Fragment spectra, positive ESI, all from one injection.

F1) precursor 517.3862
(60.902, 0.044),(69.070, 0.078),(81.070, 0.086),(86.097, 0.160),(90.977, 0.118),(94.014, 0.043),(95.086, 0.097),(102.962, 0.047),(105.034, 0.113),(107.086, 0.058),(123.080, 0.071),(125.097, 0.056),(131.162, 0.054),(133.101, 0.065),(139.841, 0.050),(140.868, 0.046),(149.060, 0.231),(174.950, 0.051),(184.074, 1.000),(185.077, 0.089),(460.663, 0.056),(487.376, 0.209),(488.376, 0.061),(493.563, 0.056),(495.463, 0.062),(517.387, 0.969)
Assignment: Neutral losses: CH2O to 487.376. Low-mass fragments fit 133.101 C10H13+, 125.097 C8H13O+, 123.080 C8H11O+, 107.086 C8H11+, 95.086 C7H11+, 86.097 C5H12N+, 81.070 C6H9+, 69.070 C5H9+. No confident formula. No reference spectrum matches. Retention time: 4.8 min.

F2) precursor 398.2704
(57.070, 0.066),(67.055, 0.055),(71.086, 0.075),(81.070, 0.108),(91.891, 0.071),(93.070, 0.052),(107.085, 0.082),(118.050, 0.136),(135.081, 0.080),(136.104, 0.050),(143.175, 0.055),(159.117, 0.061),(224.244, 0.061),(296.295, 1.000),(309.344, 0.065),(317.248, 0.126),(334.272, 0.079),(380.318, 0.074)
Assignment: Likely formula C20H41NO3S ([M+Na]+, ion C20H41NNaO3S+). This ion alone may not settle the call. (p = 0.77). Retention time: 5.3 min.
Assigned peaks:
57.070 = C4H9+
67.055 = C5H7+
71.086 = C5H11+
81.070 = C6H9+
93.070 = C7H9+
107.085 = C8H11+
118.050 = C4H8NO3+
135.081 = C9H11O+
159.117 = C12H15+
296.295 = C19H38NO+
334.272 = C19H37NNaO2+ (CH4OS lost)

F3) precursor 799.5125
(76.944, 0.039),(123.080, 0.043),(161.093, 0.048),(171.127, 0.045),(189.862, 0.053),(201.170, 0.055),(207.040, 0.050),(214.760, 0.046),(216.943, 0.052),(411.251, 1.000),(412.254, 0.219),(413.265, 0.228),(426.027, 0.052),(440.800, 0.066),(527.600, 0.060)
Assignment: The ion is C48H72NaO8+. This scan alone may not settle the call. (p = 0.98). Retention time: 4.8 min.
Assigned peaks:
123.080 = C8H11O+
411.251 = C24H36NaO4+
413.265 = C24H38NaO4+

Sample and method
Organism: Homo sapiens
Acquired on: Q Exactive
Study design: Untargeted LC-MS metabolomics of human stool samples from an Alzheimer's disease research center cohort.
Material: stool
Dataset: U19 Stanford ADRC Samples
